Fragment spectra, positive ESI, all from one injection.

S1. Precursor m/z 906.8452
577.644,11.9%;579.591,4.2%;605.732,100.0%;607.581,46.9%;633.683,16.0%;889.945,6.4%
Ion formula probably C57H112NO6+. Elutes at 1769 s.

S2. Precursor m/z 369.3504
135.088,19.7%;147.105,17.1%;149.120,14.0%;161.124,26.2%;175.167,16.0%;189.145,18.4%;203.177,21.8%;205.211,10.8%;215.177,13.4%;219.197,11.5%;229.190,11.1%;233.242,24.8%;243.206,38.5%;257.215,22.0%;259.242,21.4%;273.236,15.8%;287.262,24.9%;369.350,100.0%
Ion formula probably C27H45+. A better scan would help confirm this. Some main peaks are unassigned, so the spectrum may be mixed. Elutes at 1746 s.

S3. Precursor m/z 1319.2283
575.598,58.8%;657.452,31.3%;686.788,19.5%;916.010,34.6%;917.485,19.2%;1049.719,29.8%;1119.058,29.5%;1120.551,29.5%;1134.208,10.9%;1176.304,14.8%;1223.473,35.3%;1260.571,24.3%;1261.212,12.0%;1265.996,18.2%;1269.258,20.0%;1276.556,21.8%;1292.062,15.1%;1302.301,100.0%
Ion formula probably C90H160NO4+. Another ion of the same compound would help confirm this. Some main peaks are unassigned, so the spectrum may be mixed. Elutes at 1760 s.

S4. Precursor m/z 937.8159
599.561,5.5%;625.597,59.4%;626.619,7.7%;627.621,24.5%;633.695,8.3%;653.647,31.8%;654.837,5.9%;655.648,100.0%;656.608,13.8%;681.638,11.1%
Ion formula C59H110NaO6+; adduct and structure open. A better scan would help confirm this. Elutes at 1772 s.

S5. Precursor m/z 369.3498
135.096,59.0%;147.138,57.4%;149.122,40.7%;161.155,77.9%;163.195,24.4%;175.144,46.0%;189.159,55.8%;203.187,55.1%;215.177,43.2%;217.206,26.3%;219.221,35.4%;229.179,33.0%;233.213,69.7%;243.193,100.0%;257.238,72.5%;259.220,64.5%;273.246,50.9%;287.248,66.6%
Ion formula probably C27H45+. A better scan would help confirm this. Some main peaks are unassigned, so the spectrum may be mixed. Elutes at 1758 s.

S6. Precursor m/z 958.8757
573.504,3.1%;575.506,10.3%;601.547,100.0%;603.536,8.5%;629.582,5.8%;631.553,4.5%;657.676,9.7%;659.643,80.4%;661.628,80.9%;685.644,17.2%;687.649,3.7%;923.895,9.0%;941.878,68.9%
Ion formula C61H116NO6+; adduct and structure open. A better scan would help confirm this. Elutes at 1775 s.

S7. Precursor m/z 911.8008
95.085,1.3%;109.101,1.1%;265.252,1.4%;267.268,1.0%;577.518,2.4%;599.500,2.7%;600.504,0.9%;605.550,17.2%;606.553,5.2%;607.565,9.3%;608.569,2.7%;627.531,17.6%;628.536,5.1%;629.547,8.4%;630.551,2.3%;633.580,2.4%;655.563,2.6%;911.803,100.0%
C57H108NaO6+; most likely C57H108O6 as [M+Na]+. No structure assigned. Elutes at 1778 s.
Peak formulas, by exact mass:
- 95.085 = C7H11+
- 109.101 = C8H13+
- 265.252 = C18H33O+
- 267.268 = C18H35O+
- 577.518 = C37H69O4+
- 599.500 = C37H68NaO4+
- 605.550 = C39H73O4+
- 607.565 = C39H75O4+
- 627.531 = C39H72NaO4+
- 655.563 = C41H76NaO4+
- 911.803 = C57H108NaO6+ (precursor)

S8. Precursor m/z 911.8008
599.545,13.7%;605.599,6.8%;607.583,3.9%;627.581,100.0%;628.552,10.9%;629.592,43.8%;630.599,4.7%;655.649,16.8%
Ion formula C57H108NaO6+; adduct and structure open. A better scan would help confirm this. Elutes at 1779 s.

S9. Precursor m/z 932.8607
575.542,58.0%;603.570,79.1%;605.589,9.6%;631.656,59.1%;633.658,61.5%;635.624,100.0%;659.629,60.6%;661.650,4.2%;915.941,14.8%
Ion formula probably C59H114NO6+. Elutes at 1778 s.

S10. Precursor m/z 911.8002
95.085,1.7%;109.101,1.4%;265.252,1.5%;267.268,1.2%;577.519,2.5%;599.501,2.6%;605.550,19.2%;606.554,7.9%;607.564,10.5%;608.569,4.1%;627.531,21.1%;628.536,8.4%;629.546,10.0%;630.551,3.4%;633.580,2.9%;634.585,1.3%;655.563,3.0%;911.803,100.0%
C57H108NaO6+; most likely C57H108O6 as [M+Na]+. No structure assigned. Class: Glycerolipids. Elutes at 1769 s.
Peak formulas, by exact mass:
- 95.085 = C7H11+
- 109.101 = C8H13+
- 265.252 = C18H33O+
- 267.268 = C18H35O+
- 577.519 = C37H69O4+
- 599.501 = C37H68NaO4+
- 605.550 = C39H73O4+
- 627.531 = C39H72NaO4+
- 655.563 = C41H76NaO4+
- 911.803 = C57H108NaO6+ (precursor)

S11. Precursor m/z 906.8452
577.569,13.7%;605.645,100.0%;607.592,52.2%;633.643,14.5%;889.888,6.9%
Ion formula probably C57H112NO6+. A better scan would help confirm this. Elutes at 1778 s.

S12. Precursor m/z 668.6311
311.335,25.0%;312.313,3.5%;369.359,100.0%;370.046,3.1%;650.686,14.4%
Ion formula probably C45H82NO2+. Elutes at 1759 s.

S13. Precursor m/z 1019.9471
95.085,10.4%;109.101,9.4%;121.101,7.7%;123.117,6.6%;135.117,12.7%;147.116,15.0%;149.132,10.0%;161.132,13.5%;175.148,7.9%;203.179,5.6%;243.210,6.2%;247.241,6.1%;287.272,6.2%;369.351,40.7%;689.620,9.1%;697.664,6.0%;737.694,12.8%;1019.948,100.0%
C72H123O2+; most likely C72H122O2 as [M+H]+. No structure assigned. A better scan would help confirm this. Elutes at 1762 s.
Ranked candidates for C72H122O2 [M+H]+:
- CC(C)CCCC(C)C1CCC2C3CC=C4CC(CCCCCCCCC=CCCCCCCCC(=O)OC5CCC6(C)C(=CCC7C6CCC6(C)C(C(C)CCCC(C)C)CCC76)C5)CCC4(C)C3CCC12C (25%)
- something else (75%)
Peak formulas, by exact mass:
- 95.085 = C7H11+
- 109.101 = C8H13+
- 121.101 = C9H13+
- 123.117 = C9H15+
- 135.117 = C10H15+
- 147.116 = C11H15+
- 149.132 = C11H17+
- 161.132 = C12H17+
- 175.148 = C13H19+
- 203.179 = C15H23+
- 243.210 = C18H27+
- 247.241 = C18H31+
- 287.272 = C21H35+
- 369.351 = C27H45+
- 689.620 = C48H81O2+
- 697.664 = C51H85+
- 737.694 = C54H89+
- 1019.948 = C72H123O2+ (precursor)

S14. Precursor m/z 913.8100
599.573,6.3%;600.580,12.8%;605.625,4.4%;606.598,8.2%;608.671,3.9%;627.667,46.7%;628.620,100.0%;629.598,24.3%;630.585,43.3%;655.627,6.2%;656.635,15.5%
Ion formula probably C57H108NaO6+. The selected precursor is its M+2 isotope peak. Elutes at 1773 s.

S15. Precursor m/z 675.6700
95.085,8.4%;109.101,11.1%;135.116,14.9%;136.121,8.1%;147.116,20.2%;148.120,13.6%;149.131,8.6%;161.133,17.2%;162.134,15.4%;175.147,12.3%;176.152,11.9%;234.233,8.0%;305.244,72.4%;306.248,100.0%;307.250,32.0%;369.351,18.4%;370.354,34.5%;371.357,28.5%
Fragments with one fitting formula: 161.133 C12H17+, 149.131 C11H17+, 147.116 C11H15+, 135.116 C10H15+, 109.101 C8H13+, 95.085 C7H11+. No formula scored well. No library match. Elutes at 1761 s.

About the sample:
Organism: Homo sapiens
MS platform: LTQ Velos ETD
Method: LC-MS/MS lipidomics, positive mode
Material: blood plasma
Title: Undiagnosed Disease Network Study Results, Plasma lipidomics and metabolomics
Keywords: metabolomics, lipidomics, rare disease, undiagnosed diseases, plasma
